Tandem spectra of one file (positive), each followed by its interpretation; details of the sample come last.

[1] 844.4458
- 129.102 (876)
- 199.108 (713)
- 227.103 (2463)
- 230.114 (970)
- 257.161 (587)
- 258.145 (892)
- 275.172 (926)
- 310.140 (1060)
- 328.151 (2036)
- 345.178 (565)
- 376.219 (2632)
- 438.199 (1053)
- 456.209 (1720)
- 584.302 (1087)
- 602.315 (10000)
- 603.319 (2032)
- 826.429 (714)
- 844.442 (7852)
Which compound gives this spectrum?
Ion formula probably C36H62N9O14+. Retention 114 s.
Annotated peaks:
m/z 129.102 C6H13N2O+
m/z 199.108 C9H15N2O3+
m/z 227.103 C10H15N2O4+
m/z 230.114 C9H16N3O4+
m/z 257.161 C11H21N4O3+
m/z 258.145 C11H20N3O4+
m/z 275.172 C11H23N4O4+
m/z 310.140 C14H20N3O5+
m/z 826.429 C36H60N9O13+ loss of H2O
m/z 844.442 C36H62N9O14+ (precursor)

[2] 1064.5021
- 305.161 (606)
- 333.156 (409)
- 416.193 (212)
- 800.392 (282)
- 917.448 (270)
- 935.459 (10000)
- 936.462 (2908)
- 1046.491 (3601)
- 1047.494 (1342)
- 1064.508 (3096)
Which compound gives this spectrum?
Mass differences fit H2O to 1046.491, C5H7NO3 to 935.459. Retention 100 s.

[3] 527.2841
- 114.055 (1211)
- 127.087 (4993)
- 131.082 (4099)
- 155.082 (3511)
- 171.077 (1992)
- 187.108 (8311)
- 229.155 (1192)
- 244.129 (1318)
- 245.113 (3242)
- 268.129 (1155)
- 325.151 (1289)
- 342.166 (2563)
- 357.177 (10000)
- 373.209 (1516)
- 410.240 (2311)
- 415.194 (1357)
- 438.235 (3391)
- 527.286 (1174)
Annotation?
C23H39N6O8+; most likely C23H38N6O8 as [M+H]+. No structure assigned. This scan alone may not settle the call. Retention 104 s.
Annotated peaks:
m/z 114.055 C5H8NO2+
m/z 127.087 C6H11N2O+
m/z 131.082 C5H11N2O2+
m/z 155.082 C7H11N2O2+
m/z 171.077 C7H11N2O3+
m/z 187.108 C8H15N2O3+
m/z 229.155 C11H21N2O3+
m/z 244.129 C10H18N3O4+
m/z 245.113 C10H17N2O5+
m/z 268.129 C12H18N3O4+
m/z 325.151 C14H21N4O5+
m/z 342.166 C15H24N3O6+ loss of C8H15N3O2
m/z 357.177 C15H25N4O6+ loss of C8H14N2O2
m/z 373.209 C16H29N4O6+ loss of C7H10N2O2
m/z 410.240 C19H32N5O5+ loss of C4H7NO3
m/z 415.194 C16H27N6O7+ loss of C7H12O
m/z 438.235 C20H32N5O6+ loss of C3H7NO2
m/z 527.286 C23H39N6O8+ (precursor)

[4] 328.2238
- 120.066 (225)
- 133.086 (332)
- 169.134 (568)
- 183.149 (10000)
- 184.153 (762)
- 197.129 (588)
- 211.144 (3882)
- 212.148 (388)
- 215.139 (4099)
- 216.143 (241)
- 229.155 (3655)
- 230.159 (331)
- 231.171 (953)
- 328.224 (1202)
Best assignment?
[M+H]+ of C16H29N3O4; a weak lead is CCC(C)C(NC(=O)C1CCCN1C(=O)C(N)C(C)C)C(=O)O or something close to it. Retention 116 s.
Annotated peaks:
m/z 169.134 C9H17N2O+ loss of C7H13NO3
m/z 183.149 C10H19N2O+ loss of C6H11NO3
m/z 197.129 C10H17N2O2+ loss of C6H13NO2
m/z 211.144 C11H19N2O2+ loss of C5H11NO2
m/z 215.139 C10H19N2O3+ loss of C6H11NO
m/z 229.155 C11H21N2O3+ loss of C5H9NO
m/z 231.171 C11H23N2O3+ loss of C5H7NO
m/z 328.224 C16H30N3O4+ (precursor)
Structure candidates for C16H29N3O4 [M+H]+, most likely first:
Ile-Pro-Val, CCC(C)C(N)C(=O)N1CCCC1C(=O)NC(C(=O)O)C(C)C 28%
Leu-Pro-Val, CC(C)CC(N)C(=O)N1CCCC1C(=O)NC(C(=O)O)C(C)C 14%
Diprotin B, CC(C)CC(NC(=O)C1CCCN1C(=O)C(N)C(C)C)C(=O)O 8%
CCC(C)C(NC(=O)C1CCCN1C(=O)C(N)C(C)C)C(=O)O 6%
not listed 44%

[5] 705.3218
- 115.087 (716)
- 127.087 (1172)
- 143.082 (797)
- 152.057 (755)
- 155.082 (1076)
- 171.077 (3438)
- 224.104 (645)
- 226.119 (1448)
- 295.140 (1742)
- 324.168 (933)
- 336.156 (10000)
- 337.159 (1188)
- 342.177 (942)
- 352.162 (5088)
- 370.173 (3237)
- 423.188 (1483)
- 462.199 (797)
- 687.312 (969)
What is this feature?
C31H45N8O11+; most likely C31H44N8O11 as [M+H]+. No structure assigned. Retention 121 s.
Annotated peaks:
m/z 115.087 C5H11N2O+
m/z 127.087 C6H11N2O+
m/z 143.082 C6H11N2O2+
m/z 152.057 C5H6N5O+
m/z 155.082 C7H11N2O2+
m/z 171.077 C7H11N2O3+
m/z 224.104 C10H14N3O3+
m/z 226.119 C10H16N3O3+
m/z 295.140 C13H19N4O4+
m/z 324.168 C14H22N5O4+
m/z 352.162 C15H22N5O5+
m/z 370.173 C15H24N5O6+
m/z 687.312 C31H43N8O10+ loss of H2O

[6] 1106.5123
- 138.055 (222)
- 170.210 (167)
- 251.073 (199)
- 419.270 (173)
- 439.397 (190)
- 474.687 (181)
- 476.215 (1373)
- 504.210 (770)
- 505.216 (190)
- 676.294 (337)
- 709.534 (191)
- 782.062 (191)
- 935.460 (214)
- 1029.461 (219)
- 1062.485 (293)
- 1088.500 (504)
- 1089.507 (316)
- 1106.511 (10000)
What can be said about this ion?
Mass differences fit H2O to 1088.500. Small ions: 138.055 C7H8NO2+. Retention 117 s.

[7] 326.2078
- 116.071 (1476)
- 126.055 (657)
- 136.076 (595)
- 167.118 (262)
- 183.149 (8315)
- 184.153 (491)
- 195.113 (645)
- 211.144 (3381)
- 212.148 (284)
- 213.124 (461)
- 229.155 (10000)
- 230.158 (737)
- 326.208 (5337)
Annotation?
[M+H]+ of C16H27N3O4; a weak lead is Pro-Pro-Ile, CCC(C)C(NC(=O)C1CCCN1C(=O)C1CCCN1)C(=O)O or something close to it. Likely class: Polypeptides. Retention 108 s.
Annotated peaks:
m/z 116.071 C5H10NO2+
m/z 126.055 C6H8NO2+
m/z 136.076 C8H10NO+ loss of C8H18N2O3
m/z 183.149 C10H19N2O+ loss of C6H9NO3
m/z 195.113 C10H15N2O2+ loss of C6H13NO2
m/z 211.144 C11H19N2O2+ loss of C5H9NO2
m/z 213.124 C10H17N2O3+ loss of C6H11NO
m/z 229.155 C11H21N2O3+ loss of C5H7NO
m/z 326.208 C16H28N3O4+ (precursor)
Structure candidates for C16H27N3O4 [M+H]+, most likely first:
Pro-Ile-Pro, CCC(C)C(NC(=O)C1CCCN1)C(=O)N1CCCC1C(=O)O 20%
Pro-Pro-Ile, CCC(C)C(NC(=O)C1CCCN1C(=O)C1CCCN1)C(=O)O 11%
Pro-Leu-Pro, CC(C)CC(NC(=O)C1CCCN1)C(=O)N1CCCC1C(=O)O 8%
Pro-Pro-Leu, CC(C)CC(NC(=O)C1CCCN1C(=O)C1CCCN1)C(=O)O 5%
not listed 56%

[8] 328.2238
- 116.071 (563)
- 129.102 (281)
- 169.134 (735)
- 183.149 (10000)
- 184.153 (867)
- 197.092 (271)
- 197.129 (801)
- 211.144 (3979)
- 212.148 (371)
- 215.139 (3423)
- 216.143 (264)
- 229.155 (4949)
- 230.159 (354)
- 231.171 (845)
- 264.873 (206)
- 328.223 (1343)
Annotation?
[M+H]+ of C16H29N3O4; a weak lead is CCC(C)C(NC(=O)C1CCCN1C(=O)C(N)C(C)C)C(=O)O or something close to it. Retention 122 s.
Annotated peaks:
m/z 116.071 C5H10NO2+
m/z 169.134 C9H17N2O+ loss of C7H13NO3
m/z 183.149 C10H19N2O+ loss of C6H11NO3
m/z 197.129 C10H17N2O2+ loss of C6H13NO2
m/z 211.144 C11H19N2O2+ loss of C5H11NO2
m/z 215.139 C10H19N2O3+ loss of C6H11NO
m/z 229.155 C11H21N2O3+ loss of C5H9NO
m/z 231.171 C11H23N2O3+ loss of C5H7NO
m/z 328.223 C16H30N3O4+ (precursor)
Structure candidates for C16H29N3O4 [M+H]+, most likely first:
Ile-Pro-Val, CCC(C)C(N)C(=O)N1CCCC1C(=O)NC(C(=O)O)C(C)C 28%
Leu-Pro-Val, CC(C)CC(N)C(=O)N1CCCC1C(=O)NC(C(=O)O)C(C)C 14%
Diprotin B, CC(C)CC(NC(=O)C1CCCN1C(=O)C(N)C(C)C)C(=O)O 8%
CCC(C)C(NC(=O)C1CCCN1C(=O)C(N)C(C)C)C(=O)O 6%
not listed 44%

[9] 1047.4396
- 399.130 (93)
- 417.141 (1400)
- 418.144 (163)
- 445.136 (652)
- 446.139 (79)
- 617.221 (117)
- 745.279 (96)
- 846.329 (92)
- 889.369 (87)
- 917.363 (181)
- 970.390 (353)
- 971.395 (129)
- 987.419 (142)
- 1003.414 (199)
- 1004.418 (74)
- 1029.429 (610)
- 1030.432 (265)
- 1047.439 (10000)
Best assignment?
Mass differences fit H2O to 1029.429, C2H4O2 to 987.419. Retention 102 s.

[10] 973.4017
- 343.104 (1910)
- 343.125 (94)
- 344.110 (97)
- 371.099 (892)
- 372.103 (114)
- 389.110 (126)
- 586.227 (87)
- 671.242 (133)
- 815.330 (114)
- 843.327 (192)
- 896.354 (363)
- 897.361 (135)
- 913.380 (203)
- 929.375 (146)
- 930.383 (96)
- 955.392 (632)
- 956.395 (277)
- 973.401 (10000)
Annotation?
Mass differences fit H2O to 955.392, C2H4O2 to 913.380. Retention 100 s.

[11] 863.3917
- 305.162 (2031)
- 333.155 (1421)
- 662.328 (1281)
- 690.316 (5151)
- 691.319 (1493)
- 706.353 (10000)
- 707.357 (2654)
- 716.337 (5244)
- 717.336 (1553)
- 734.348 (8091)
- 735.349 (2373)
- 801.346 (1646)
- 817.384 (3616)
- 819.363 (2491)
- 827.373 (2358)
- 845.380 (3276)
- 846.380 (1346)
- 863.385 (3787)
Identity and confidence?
Mass differences fit H2O to 845.380, 2 H2O to 827.373, C5H7NO3 to 734.348, C6H10O4 to 717.336. Retention 97 s.

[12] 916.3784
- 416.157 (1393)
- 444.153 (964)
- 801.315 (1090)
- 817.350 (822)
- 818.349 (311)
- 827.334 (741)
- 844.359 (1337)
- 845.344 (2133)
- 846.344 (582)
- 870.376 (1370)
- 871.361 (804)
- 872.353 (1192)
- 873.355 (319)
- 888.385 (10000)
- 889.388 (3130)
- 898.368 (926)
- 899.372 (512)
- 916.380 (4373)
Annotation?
Mass differences fit CO to 888.385, CH2O2 to 870.376. Retention 96 s.

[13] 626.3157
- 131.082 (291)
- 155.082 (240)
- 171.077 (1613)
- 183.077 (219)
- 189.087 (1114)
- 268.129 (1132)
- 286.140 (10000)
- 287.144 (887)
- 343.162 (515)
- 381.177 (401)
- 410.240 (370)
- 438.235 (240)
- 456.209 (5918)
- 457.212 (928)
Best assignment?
Ion formula probably C27H44N7O10+. Retention 103 s.
Annotated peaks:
m/z 171.077 C7H11N2O3+
m/z 189.087 C7H13N2O4+
m/z 268.129 C12H18N3O4+
m/z 286.140 C12H20N3O5+
m/z 343.162 C14H23N4O6+
m/z 456.209 C19H30N5O8+ loss of C8H14N2O2

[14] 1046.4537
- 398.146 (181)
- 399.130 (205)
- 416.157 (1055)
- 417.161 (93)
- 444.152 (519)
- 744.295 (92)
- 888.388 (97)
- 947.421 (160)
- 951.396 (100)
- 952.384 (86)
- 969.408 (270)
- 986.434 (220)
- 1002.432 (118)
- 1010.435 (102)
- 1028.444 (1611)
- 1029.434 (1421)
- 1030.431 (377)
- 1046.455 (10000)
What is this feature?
Mass differences fit H2O to 1028.444, C2H4O2 to 986.434. Retention 99 s.

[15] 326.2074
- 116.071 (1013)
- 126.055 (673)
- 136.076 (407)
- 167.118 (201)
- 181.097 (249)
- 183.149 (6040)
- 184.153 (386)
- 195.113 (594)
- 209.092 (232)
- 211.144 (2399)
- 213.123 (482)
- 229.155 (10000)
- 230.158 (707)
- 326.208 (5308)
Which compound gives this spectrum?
[M+H]+ of C16H27N3O4; a weak lead is Pro-Pro-Ile, CCC(C)C(NC(=O)C1CCCN1C(=O)C1CCCN1)C(=O)O or something close to it. Likely class: Polypeptides. Retention 102 s.
Annotated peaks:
m/z 116.071 C5H10NO2+
m/z 126.055 C6H8NO2+
m/z 136.076 C8H10NO+ loss of C8H18N2O3
m/z 183.149 C10H19N2O+ loss of C6H9NO3
m/z 195.113 C10H15N2O2+ loss of C6H13NO2
m/z 211.144 C11H19N2O2+ loss of C5H9NO2
m/z 213.123 C10H17N2O3+ loss of C6H11NO
m/z 229.155 C11H21N2O3+ loss of C5H7NO
m/z 326.208 C16H28N3O4+ (precursor)
Structure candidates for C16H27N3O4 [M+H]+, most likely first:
Pro-Ile-Pro, CCC(C)C(NC(=O)C1CCCN1)C(=O)N1CCCC1C(=O)O 20%
Pro-Pro-Ile, CCC(C)C(NC(=O)C1CCCN1C(=O)C1CCCN1)C(=O)O 11%
Pro-Leu-Pro, CC(C)CC(NC(=O)C1CCCN1)C(=O)N1CCCC1C(=O)O 8%
Pro-Pro-Leu, CC(C)CC(NC(=O)C1CCCN1C(=O)C1CCCN1)C(=O)O 5%
not listed 56%

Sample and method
Organism or sample type: Pseudomonas sp. GV062
MS platform: Q Exactive
Strain: Pseudomonas sp. GV062
Medium: R2A
Material: culture supernatant
Extract: methanol-water (1:1)
Method: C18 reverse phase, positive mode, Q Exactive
Data set: Populus trees 153 microbial isolates
